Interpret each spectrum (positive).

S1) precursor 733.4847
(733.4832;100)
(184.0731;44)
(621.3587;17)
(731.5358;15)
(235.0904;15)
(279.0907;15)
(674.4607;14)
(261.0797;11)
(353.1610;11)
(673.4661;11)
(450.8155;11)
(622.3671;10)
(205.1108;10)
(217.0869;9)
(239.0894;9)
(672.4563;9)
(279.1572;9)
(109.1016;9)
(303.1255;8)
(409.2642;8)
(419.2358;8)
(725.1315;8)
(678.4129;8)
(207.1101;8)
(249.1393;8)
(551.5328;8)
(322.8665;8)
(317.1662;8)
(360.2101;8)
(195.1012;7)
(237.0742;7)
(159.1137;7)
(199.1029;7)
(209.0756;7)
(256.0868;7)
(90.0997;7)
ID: Neutral losses: C2H4O2 to 673.4661. Low-mass fragments fit 109.1016 C8H13+. Elutes at 11.1 min.

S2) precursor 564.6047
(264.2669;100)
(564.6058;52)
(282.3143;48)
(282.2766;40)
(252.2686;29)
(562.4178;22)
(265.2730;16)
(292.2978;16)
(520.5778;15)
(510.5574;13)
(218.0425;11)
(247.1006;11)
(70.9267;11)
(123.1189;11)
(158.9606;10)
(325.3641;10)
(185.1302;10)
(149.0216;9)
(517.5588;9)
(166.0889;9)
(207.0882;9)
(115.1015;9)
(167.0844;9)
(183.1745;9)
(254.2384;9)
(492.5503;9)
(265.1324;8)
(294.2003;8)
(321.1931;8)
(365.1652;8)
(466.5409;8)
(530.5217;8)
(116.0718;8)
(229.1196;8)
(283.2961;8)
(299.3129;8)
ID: Ranked ion formulas (unconfirmed): C38H78NO+, score 0.29. Elutes at 11.9 min.

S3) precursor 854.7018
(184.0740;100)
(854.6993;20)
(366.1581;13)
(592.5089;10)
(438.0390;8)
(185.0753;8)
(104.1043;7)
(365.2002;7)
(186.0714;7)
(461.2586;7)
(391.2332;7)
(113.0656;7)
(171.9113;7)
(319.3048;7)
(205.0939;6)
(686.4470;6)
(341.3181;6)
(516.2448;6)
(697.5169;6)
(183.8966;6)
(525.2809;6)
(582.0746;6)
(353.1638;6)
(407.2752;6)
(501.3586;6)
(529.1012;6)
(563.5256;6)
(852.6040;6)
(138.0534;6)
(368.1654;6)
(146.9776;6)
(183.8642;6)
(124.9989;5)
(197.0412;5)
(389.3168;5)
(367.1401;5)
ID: Likely the lipid PC O-42:3 (C50H96NO7P, [M+H]+). Elutes at 7.9 min.
Assigned peaks: 854.6993 precursor; 697.5169 C40H74O7P+; 592.5089 C33H71NO5P+; 341.3181 C25H41+; 124.9989 C2H6O4P+

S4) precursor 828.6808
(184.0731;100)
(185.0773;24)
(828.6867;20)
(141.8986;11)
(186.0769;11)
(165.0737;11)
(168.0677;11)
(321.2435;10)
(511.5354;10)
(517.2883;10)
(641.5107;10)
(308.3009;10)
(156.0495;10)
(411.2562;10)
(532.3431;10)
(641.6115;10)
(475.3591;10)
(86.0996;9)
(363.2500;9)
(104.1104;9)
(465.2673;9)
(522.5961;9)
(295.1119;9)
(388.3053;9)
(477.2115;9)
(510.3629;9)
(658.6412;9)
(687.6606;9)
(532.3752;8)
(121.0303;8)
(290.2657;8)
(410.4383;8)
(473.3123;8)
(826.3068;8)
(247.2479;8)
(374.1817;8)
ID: Tentative composition C48H95NO7P+. Elutes at 8.1 min.
Assigned peaks: 828.6867 precursor; 687.6606 C46H87O3+; 532.3752 C28H55NO6P+; 532.3431 C27H51NO7P+; 522.5961 C36H76N+; 410.4383 C27H56NO+; 363.2500 C22H35O4+; 321.2435 C20H33O3+; 184.0731 C5H15NO4P+

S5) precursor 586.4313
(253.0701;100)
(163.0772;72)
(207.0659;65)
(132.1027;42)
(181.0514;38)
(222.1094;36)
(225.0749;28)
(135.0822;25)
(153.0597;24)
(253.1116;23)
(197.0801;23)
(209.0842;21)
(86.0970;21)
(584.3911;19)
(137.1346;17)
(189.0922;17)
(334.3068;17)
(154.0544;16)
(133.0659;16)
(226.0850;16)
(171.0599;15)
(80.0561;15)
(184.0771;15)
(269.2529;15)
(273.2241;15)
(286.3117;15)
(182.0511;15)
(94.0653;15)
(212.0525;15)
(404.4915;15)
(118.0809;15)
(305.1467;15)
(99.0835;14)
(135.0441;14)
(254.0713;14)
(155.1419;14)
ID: Low-mass fragments fit 132.1027 C6H14NO2+, 94.0653 C6H8N+, 86.0970 C5H12N+. Commonly read as 86.0970 (leucine or isoleucine immonium), though other structures fit. Elutes at 9.7 min.

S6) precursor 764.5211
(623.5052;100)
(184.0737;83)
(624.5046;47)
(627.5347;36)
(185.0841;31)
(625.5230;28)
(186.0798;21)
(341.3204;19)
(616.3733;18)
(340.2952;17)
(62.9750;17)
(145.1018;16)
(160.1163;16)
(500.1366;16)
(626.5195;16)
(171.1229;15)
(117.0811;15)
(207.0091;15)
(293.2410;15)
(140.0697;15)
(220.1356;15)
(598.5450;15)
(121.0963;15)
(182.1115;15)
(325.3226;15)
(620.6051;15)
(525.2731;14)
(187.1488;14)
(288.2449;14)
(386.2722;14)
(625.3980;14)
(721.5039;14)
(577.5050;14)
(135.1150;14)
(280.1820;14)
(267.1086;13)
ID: Tentative composition C43H75NO8P+. Likely class: Glycerophospholipids. Elutes at 13.1 min.
Assigned peaks: 721.5039 C41H72NO7P+•; 627.5347 C41H71O4+; 625.5230 C41H69O4+; 623.5052 C41H67O4+; 341.3204 C25H41+; 207.0091 C9H6NO3P+•; 187.1488 C14H19+; 185.0841 C12H11NO+•; 184.0737 C5H15NO4P+; 145.1018 C11H13+; 140.0697 C7H10NO2+

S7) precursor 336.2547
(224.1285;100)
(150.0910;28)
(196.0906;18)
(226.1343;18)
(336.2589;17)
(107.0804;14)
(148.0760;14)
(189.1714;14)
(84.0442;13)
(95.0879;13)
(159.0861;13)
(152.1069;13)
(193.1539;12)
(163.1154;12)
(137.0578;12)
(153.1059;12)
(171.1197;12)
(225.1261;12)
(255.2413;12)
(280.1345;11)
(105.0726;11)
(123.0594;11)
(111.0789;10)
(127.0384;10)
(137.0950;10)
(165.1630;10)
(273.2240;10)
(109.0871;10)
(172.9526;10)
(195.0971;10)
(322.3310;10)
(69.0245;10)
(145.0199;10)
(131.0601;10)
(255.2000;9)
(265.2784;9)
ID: Tentative composition C20H34NO3+. Some main peaks are unassigned, so the spectrum may be mixed. Elutes at 8.2 min.

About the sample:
Instrument: maXis
Study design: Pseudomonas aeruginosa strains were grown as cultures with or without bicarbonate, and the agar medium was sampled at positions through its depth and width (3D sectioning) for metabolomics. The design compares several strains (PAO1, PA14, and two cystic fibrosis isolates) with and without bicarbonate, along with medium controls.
Run type: medium control
Title: Bicarbonate and Pseudomonas 3D
